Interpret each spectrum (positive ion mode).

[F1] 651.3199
mz:651.3198 int:100 C38H43N4O6+ (precursor) / mz:609.2711 int:34 C35H37N4O6+ loss of C3H6 / mz:591.3161 int:26 / mz:573.2853 int:23 C36H37N4O3+ loss of C2H6O3 / mz:591.2579 int:21 C35H35N4O5+ loss of C3H8O / mz:566.2901 int:18 C36H40NO5+ loss of C2H3N3O / mz:531.2386 int:18 C33H31N4O3+ loss of C5H12O3 / mz:549.2568 int:15 / mz:610.2748 int:14 / mz:550.2545 int:11 / mz:592.3176 int:10 / mz:574.2894 int:9 / mz:592.2654 int:9 / mz:567.2887 int:8 / mz:532.2402 int:7 / mz:593.2787 int:6 C37H39NO6+• / mz:633.3044 int:6 / mz:559.2327 int:5 / mz:551.2664 int:4 C33H35N4O4+ loss of C5H8O2 / mz:621.2845 int:4 C37H39N3O6+• / mz:476.2208 int:4 / mz:565.2795 int:4 C34H37N4O4+ loss of C4H6O2 / mz:533.2501 int:3 C30H35N3O6+• / mz:649.4346 int:3 / mz:608.2687 int:3 / mz:479.2383 int:3 C36H31O+ loss of C2H12N4O5 / mz:521.2429 int:3 C33H33N2O4+ loss of C5H10N2O2 / mz:634.3178 int:3 / mz:560.2315 int:3 / mz:477.2204 int:3 C36H29O+ loss of C2H14N4O5 / mz:611.2776 int:3 / mz:515.2430 int:3 / mz:475.2120 int:2 / mz:590.2885 int:2 / mz:503.2389 int:2 / mz:516.2505 int:2
Call: Best ion formula, uncertain: C38H43N4O6+. A better scan would help confirm this. RT 329 s.

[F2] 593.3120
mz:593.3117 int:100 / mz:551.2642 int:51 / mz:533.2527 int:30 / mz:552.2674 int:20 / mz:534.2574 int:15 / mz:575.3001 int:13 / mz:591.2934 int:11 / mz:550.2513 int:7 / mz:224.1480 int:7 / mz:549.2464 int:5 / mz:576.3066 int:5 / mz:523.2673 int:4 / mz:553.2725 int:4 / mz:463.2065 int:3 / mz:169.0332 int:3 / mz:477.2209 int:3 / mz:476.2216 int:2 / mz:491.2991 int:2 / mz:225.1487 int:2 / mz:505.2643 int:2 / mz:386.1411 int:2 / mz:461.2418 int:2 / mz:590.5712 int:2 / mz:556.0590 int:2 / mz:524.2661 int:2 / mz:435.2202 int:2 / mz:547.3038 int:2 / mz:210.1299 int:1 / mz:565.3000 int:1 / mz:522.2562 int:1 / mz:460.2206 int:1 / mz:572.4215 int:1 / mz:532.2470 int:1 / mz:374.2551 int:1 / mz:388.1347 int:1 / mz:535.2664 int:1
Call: Losses from the precursor: H2O to 575.3001, C3H6 to 551.2642. No formula scored well. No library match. RT 332 s.

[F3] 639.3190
mz:595.3274 int:100 C36H43N4O4+ loss of CO2 / mz:553.2795 int:57 C33H37N4O4+ loss of C4H6O2 / mz:639.3176 int:48 C37H43N4O6+ (precursor) / mz:596.3312 int:42 / mz:554.2831 int:21 / mz:621.3054 int:17 C37H41N4O5+ loss of H2O / mz:503.2414 int:11 / mz:597.3318 int:10 / mz:563.3008 int:9 C35H39N4O3+ loss of C2H4O3 / mz:622.3098 int:7 / mz:619.2534 int:5 / mz:504.2426 int:5 / mz:551.2621 int:5 / mz:555.2833 int:5 / mz:521.2490 int:4 / mz:579.2623 int:4 / mz:552.2672 int:4 / mz:637.2952 int:3 / mz:607.2926 int:3 / mz:565.2419 int:3 / mz:564.3057 int:3 / mz:620.2612 int:3 / mz:597.2664 int:3 / mz:283.2504 int:3 / mz:636.2883 int:2 / mz:492.2159 int:2 / mz:480.2477 int:2
Call: Ion C37H43N4O6+, likely [M+H]+ of C37H42N4O6; structure open. RT 320 s.

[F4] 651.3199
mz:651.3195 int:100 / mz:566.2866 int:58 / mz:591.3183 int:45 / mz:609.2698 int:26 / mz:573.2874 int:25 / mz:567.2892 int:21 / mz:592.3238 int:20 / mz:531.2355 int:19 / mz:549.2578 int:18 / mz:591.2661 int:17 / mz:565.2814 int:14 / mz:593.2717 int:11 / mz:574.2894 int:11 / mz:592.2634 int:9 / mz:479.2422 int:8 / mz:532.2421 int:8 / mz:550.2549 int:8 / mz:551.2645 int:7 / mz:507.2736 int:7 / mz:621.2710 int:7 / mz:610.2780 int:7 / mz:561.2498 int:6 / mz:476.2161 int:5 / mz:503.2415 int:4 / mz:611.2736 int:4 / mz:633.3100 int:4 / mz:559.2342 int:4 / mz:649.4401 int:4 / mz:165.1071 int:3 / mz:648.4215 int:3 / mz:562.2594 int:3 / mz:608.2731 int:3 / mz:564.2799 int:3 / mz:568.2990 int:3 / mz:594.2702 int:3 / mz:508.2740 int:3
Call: Best ion formula, uncertain: C38H43N4O6+. A better scan would help confirm this. RT 331 s.

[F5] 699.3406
mz:681.3287 int:100 C39H45N4O7+ loss of H2O / mz:699.3384 int:79 C39H47N4O8+ (precursor) / mz:621.3068 int:67 C37H41N4O5+ loss of C2H6O3 / mz:682.3327 int:41 / mz:622.3122 int:32 / mz:579.2589 int:15 C34H35N4O5+ loss of C5H12O3 / mz:615.2560 int:13 C34H37N3O8+• / mz:683.3344 int:12 / mz:529.2226 int:12 C32H33O7+ loss of C7H14N4O / mz:639.2793 int:12 C36H39N4O7+ loss of C3H8O / mz:311.2850 int:11 / mz:649.3041 int:11 C38H41N4O6+ loss of CH6O2 / mz:657.2946 int:10 / mz:521.2528 int:10 / mz:616.2635 int:7 C34H38N3O8+ loss of C5H9N / mz:580.2685 int:7 C36H38NO6+ loss of C3H9N3O2 / mz:650.3034 int:6 / mz:623.3162 int:5 / mz:607.2490 int:5 / mz:640.2948 int:5 / mz:647.2869 int:5 C38H39N4O6+ loss of CH8O2 / mz:530.2292 int:5 C30H32N3O6+ loss of C9H15NO2 / mz:507.2380 int:4 / mz:697.3302 int:4 / mz:667.3163 int:4 / mz:608.2627 int:4 / mz:696.6597 int:4 / mz:364.3134 int:3 / mz:374.2619 int:3 / mz:625.2573 int:3 / mz:658.3044 int:3 / mz:534.2277 int:3 / mz:564.2725 int:3 / mz:563.2750 int:3 / mz:547.2307 int:3 / mz:641.3236 int:3
Call: Ion C39H47N4O8+, likely [M+H]+ of C39H46N4O8; structure open. RT 316 s.

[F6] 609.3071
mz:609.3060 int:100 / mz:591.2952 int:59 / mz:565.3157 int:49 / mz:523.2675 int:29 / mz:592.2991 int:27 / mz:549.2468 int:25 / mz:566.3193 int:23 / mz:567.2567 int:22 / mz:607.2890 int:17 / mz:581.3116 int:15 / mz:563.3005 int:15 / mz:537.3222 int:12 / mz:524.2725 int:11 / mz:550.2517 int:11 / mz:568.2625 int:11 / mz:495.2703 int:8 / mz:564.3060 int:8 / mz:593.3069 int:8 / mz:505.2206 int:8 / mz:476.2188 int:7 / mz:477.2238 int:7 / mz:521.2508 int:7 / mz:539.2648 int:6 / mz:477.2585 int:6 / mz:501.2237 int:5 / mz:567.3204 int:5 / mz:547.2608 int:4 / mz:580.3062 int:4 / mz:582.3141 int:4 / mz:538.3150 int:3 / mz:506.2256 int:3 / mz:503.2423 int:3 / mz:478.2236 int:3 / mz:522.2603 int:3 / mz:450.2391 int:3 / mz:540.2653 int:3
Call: Losses from the precursor: H2O to 591.2952, CO to 581.3116, CO2 to 565.3157, CH2O2 to 563.3005. No formula scored well. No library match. RT 334 s.

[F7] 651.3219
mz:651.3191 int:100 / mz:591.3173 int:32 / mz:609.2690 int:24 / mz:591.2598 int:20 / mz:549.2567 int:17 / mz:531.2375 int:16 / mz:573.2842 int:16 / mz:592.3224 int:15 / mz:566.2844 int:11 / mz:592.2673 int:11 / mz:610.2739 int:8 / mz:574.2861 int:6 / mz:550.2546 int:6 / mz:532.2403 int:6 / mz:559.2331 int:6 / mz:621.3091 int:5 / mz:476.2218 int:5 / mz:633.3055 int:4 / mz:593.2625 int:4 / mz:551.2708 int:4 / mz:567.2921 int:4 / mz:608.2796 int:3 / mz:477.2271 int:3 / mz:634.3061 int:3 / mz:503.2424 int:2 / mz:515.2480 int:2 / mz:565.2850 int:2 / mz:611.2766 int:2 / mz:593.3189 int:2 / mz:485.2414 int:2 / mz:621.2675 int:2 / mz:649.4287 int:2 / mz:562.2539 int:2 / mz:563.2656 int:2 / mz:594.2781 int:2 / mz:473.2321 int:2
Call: Best ion formula, uncertain: C38H43N4O6+. A better scan would help confirm this. RT 328 s.

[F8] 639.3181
mz:595.3269 int:100 C36H43N4O4+ loss of CO2 / mz:553.2794 int:51 C33H37N4O4+ loss of C4H6O2 / mz:639.3185 int:45 C37H43N4O6+ (precursor) / mz:596.3303 int:42 / mz:554.2823 int:19 / mz:621.3076 int:14 C37H41N4O5+ loss of H2O / mz:503.2417 int:13 C31H35O6+ loss of C6H8N4 / mz:597.3300 int:8 / mz:622.3115 int:7 / mz:563.2994 int:7 / mz:504.2421 int:5 / mz:579.2602 int:5 C34H35N4O5+ loss of C3H8O / mz:564.3039 int:4 / mz:521.2505 int:4 / mz:637.3014 int:3 / mz:283.2504 int:3 / mz:597.2671 int:3 / mz:552.2679 int:3 / mz:607.2919 int:3 / mz:555.2870 int:2 / mz:522.2562 int:2 / mz:551.2665 int:2 / mz:465.2225 int:2
Call: Ion C37H43N4O6+, likely [M+H]+ of C37H42N4O6; structure open. RT 321 s.

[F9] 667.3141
mz:650.3098 int:100 C38H42N4O6+• / mz:536.2397 int:82 C29H34N3O7+ loss of C9H9N / mz:665.3000 int:62 / mz:477.2256 int:55 / mz:578.2870 int:50 C32H40N3O7+ loss of C6H3N / mz:667.3129 int:44 C38H43N4O7+ (precursor) / mz:623.3238 int:42 C37H43N4O5+ loss of CO2 / mz:651.3131 int:41 / mz:503.2419 int:34 C31H35O6+ loss of C7H8N4O / mz:537.2438 int:32 / mz:521.2197 int:31 / mz:311.2849 int:29 / mz:624.3282 int:27 / mz:581.3090 int:27 / mz:492.2506 int:27 / mz:579.2906 int:26 / mz:580.3050 int:24 C37H42NO5+ loss of CHN3O2 / mz:535.2359 int:23 / mz:452.2206 int:23 / mz:283.2523 int:22 / mz:607.2893 int:19 C36H39N4O5+ loss of C2H4O2 / mz:449.2275 int:19 / mz:647.2891 int:18 / mz:522.2213 int:18 / mz:448.2278 int:18 C31H30NO2+ / mz:649.3027 int:18 C38H41N4O6+ loss of H2O / mz:476.2151 int:18 C36H28O+• / mz:478.2261 int:17 / mz:605.2761 int:16 C36H37N4O5+ loss of C2H6O2 / mz:539.2626 int:15 C29H37N3O7+• / mz:589.2791 int:14 C36H37N4O4+ loss of C2H6O3 / mz:563.2964 int:14 / mz:502.2316 int:13 / mz:475.2107 int:12 C29H31O6+ loss of C9H12N4O / mz:501.2267 int:12 / mz:608.2891 int:12 C37H40N2O6+•
Call: Best ion formula, uncertain: C38H43N4O7+. RT 334 s.

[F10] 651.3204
mz:651.3182 int:100 C38H43N4O6+ (precursor) / mz:566.2875 int:44 C34H38N4O4+• / mz:573.2856 int:37 C36H37N4O3+ loss of C2H6O3 / mz:609.2685 int:30 C35H37N4O6+ loss of C3H6 / mz:591.3112 int:25 C37H41N3O4+• / mz:591.2631 int:23 C37H37NO6+• / mz:531.2336 int:22 / mz:574.2882 int:18 / mz:549.2499 int:18 C33H33N4O4+ loss of C5H10O2 / mz:610.2769 int:10 C35H38N4O6+• / mz:567.2924 int:10 / mz:592.2609 int:9 / mz:565.2750 int:9 / mz:532.2382 int:9 / mz:592.3092 int:8 / mz:550.2507 int:8 / mz:479.2404 int:6 C27H33N3O5+• / mz:633.3084 int:5 C38H41N4O5+ loss of H2O / mz:551.2622 int:5 / mz:559.2329 int:5 / mz:564.2706 int:5 / mz:593.2791 int:4 C37H39NO6+• / mz:476.2211 int:4 C32H30NO3+ loss of C6H13N3O3 / mz:621.2698 int:4 C36H37N4O6+ loss of C2H6 / mz:473.2299 int:4 / mz:575.2899 int:4 / mz:515.2392 int:4 / mz:560.2361 int:4 / mz:608.2635 int:4 / mz:561.2485 int:3 C34H33N4O4+ loss of C4H10O2 / mz:533.2493 int:3 / mz:648.4156 int:3 / mz:552.2660 int:3 C37H34N3O2+ loss of CH9NO4 / mz:634.3164 int:3 / mz:477.2273 int:3 / mz:562.2565 int:3
Call: Best ion formula, uncertain: C38H43N4O6+. A better scan would help confirm this. RT 332 s.

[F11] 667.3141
mz:650.3087 int:100 C38H42N4O6+• / mz:623.3220 int:72 C37H43N4O5+ loss of CO2 / mz:536.2399 int:71 C29H34N3O7+ loss of C9H9N / mz:667.3128 int:58 C38H43N4O7+ (precursor) / mz:578.2864 int:41 C32H40N3O7+ loss of C6H3N / mz:477.2266 int:40 C29H33O6+ loss of C9H10N4O / mz:651.3135 int:36 / mz:624.3282 int:33 / mz:452.2148 int:33 C34H28O+• / mz:665.2971 int:32 / mz:521.2192 int:30 C31H29N4O4+ loss of C7H14O3 / mz:283.2507 int:26 / mz:535.2339 int:26 C32H31N4O4+ loss of C6H12O3 / mz:537.2425 int:25 / mz:503.2419 int:24 C31H35O6+ loss of C7H8N4O / mz:581.2770 int:24 C34H37N4O5+ loss of C4H6O2 / mz:649.3035 int:23 C38H41N4O6+ loss of H2O / mz:580.2991 int:22 / mz:647.2882 int:20 / mz:311.2824 int:20 / mz:478.2282 int:19 / mz:492.2449 int:17 / mz:579.2888 int:17 / mz:448.2207 int:16 C23H32N2O7+• / mz:607.2530 int:15 C35H35N4O6+ loss of C3H8O / mz:607.2842 int:14 / mz:465.2262 int:13 C28H33O6+ / mz:631.2877 int:13 / mz:475.2090 int:12 C27H29N3O5+• / mz:449.2257 int:12 C35H29+ / mz:460.2184 int:12 C36H28+• / mz:648.2905 int:12 / mz:605.2706 int:11 / mz:493.2519 int:11 / mz:563.2326 int:11 / mz:453.2166 int:11
Call: Best ion formula, uncertain: C38H43N4O7+. RT 335 s.

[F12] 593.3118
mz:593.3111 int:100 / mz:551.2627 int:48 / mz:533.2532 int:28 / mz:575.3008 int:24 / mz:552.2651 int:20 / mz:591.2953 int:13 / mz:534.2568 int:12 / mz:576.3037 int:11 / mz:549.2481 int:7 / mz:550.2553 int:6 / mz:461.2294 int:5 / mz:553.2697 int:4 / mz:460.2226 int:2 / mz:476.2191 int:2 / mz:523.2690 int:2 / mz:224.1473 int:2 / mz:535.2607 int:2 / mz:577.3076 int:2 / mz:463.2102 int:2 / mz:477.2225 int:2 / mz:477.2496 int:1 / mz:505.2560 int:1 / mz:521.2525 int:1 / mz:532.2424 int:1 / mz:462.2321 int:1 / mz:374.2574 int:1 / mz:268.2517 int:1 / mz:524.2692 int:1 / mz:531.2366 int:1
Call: Losses from the precursor: H2O to 575.3008, C3H6 to 551.2627. Tentative formulas, best first: C35H45O8+ (61% of fragment height). Assuming C35H45O8+: assigned ions: 575.3008 C35H43O7+, 551.2627 C32H39O8+, 549.2481 C32H37O8+, 533.2532 C32H37O7+, 523.2690 C31H39O7+. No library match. RT 335 s.

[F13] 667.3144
mz:650.3097 int:100 C38H42N4O6+• / mz:536.2401 int:86 C29H34N3O7+ loss of C9H9N / mz:578.2872 int:75 C32H40N3O7+ loss of C6H3N / mz:651.3116 int:68 / mz:665.2980 int:63 / mz:477.2266 int:61 C29H33O6+ loss of C9H10N4O / mz:537.2438 int:42 / mz:521.2174 int:38 C31H29N4O4+ loss of C7H14O3 / mz:452.2174 int:35 C25H30N3O5+ / mz:503.2434 int:33 / mz:311.2838 int:30 / mz:535.2371 int:30 C37H31N2O2+ loss of CH12N2O5 / mz:647.2849 int:29 / mz:283.2518 int:28 / mz:580.3008 int:25 / mz:581.3067 int:25 / mz:492.2512 int:24 / mz:579.2845 int:23 C36H39N2O5+ loss of C2H4N2O2 / mz:623.3254 int:23 / mz:607.2859 int:23 / mz:478.2289 int:22 / mz:475.2103 int:20 / mz:448.2188 int:18 / mz:448.2545 int:17 / mz:587.2651 int:17 C36H35N4O4+ loss of C2H8O3 / mz:563.2994 int:17 / mz:605.2769 int:17 C36H37N4O5+ loss of C2H6O2 / mz:519.2330 int:16 / mz:502.2838 int:15 C34H36N3O+ loss of C4H7NO6 / mz:649.3055 int:15 / mz:522.2209 int:15 / mz:563.2361 int:13 / mz:565.2454 int:13 C33H33N4O5+ loss of C5H10O2 / mz:621.3104 int:12 / mz:493.2533 int:12 / mz:538.2482 int:12
Call: Best ion formula, uncertain: C38H43N4O7+. RT 333 s.

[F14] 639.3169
mz:595.3268 int:100 C36H43N4O4+ loss of CO2 / mz:639.3172 int:59 C37H43N4O6+ (precursor) / mz:553.2784 int:51 / mz:596.3303 int:43 / mz:503.2428 int:24 / mz:554.2833 int:20 / mz:621.3058 int:17 C37H41N4O5+ loss of H2O / mz:563.2991 int:11 / mz:597.3332 int:10 / mz:504.2441 int:9 / mz:552.2695 int:8 / mz:607.2907 int:7 C36H39N4O5+ loss of CH4O / mz:622.3115 int:7 / mz:579.2590 int:7 C34H35N4O5+ loss of C3H8O / mz:521.2523 int:7 / mz:565.2401 int:6 / mz:564.3015 int:6 / mz:555.2863 int:4 / mz:608.2972 int:4 / mz:597.2711 int:3 / mz:535.2674 int:3 / mz:580.2618 int:3 / mz:465.2269 int:3 / mz:551.2625 int:3 / mz:566.2448 int:2 / mz:480.2481 int:2 / mz:522.2537 int:2 / mz:508.2811 int:2
Call: Ion formula C37H43N4O6+; adduct and structure open. Likely class: Tetrapyrroles and derivatives. A better scan would help confirm this. RT 317 s.

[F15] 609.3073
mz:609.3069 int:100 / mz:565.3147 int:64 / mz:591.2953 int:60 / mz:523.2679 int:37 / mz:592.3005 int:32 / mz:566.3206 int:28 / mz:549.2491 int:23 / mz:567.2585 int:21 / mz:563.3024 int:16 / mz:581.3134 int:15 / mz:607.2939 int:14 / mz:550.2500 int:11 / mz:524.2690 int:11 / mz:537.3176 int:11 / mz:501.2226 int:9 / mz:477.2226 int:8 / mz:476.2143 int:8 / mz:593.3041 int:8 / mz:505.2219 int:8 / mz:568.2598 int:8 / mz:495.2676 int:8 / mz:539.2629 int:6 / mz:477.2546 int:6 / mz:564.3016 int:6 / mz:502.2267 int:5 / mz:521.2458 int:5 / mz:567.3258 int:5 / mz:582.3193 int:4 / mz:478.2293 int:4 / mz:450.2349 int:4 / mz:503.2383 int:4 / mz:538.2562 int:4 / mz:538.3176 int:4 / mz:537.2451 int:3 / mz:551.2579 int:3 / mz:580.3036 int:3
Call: Losses from the precursor: H2O to 591.2953, C3H6 to 567.2585, CH2O2 to 563.3024. No formula scored well. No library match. RT 333 s.

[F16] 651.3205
mz:651.3185 int:100 C38H43N4O6+ (precursor) / mz:591.2612 int:69 C35H35N4O5+ loss of C3H8O / mz:591.3193 int:46 / mz:589.3177 int:42 C37H41N4O3+ loss of CH2O3 / mz:549.2496 int:35 C33H33N4O4+ loss of C5H10O2 / mz:592.2628 int:32 / mz:531.2374 int:31 C33H31N4O3+ loss of C5H12O3 / mz:559.2332 int:22 C36H33NO5+• / mz:649.3364 int:21 / mz:590.3171 int:19 / mz:609.2686 int:16 C35H37N4O6+ loss of C3H6 / mz:592.3195 int:15 / mz:550.2562 int:14 C33H34N4O4+• / mz:532.2392 int:13 / mz:563.3006 int:13 C35H39N4O3+ loss of C3H4O3 / mz:631.3270 int:11 / mz:560.2372 int:8 / mz:503.2401 int:8 C29H33N3O5+• / mz:547.2372 int:8 C35H33NO5+• / mz:593.2679 int:7 / mz:521.2535 int:7 C32H33N4O3+ loss of C6H10O3 / mz:504.2420 int:7 C36H30N3+ loss of C2H13NO6 / mz:608.2611 int:7 / mz:610.2736 int:7 / mz:473.2349 int:6 / mz:476.2157 int:5 / mz:632.3293 int:5 / mz:548.2380 int:4 / mz:593.3188 int:4 / mz:607.2657 int:4 / mz:165.1066 int:4 / mz:515.2499 int:4 / mz:477.2268 int:4 / mz:573.2894 int:4 / mz:485.2249 int:4 / mz:533.2544 int:4 C33H33N4O3+ loss of C5H10O3
Call: Ion C38H43N4O6+, likely [M+H]+ of C38H42N4O6; structure open. A better scan would help confirm this. RT 324 s.

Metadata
Sample origin: Moorena bouillonii
Mass spectrometer: impact HD
Study design: Crude extracts of field-collected -cultured Moorena bouillonii and related Lyngbya cyanobacteria from many tropical sites were profiled by LC-MS/MS for molecular networking. Samples include QC and analysis blanks; sites include shrimp-associated and non-associated collections.
Sample metadata: latitude and longitude as deposited: 10.57 N, 72.63 E; shrimp association: shrimp; extract: dichloromethane-methanol (2:1); material: cyanobacterial biomass; setting: Lakshadweep Islands
Project: Moorena bouillonii extracts
Tags: Cyanobacterium, Moorena bouillonii
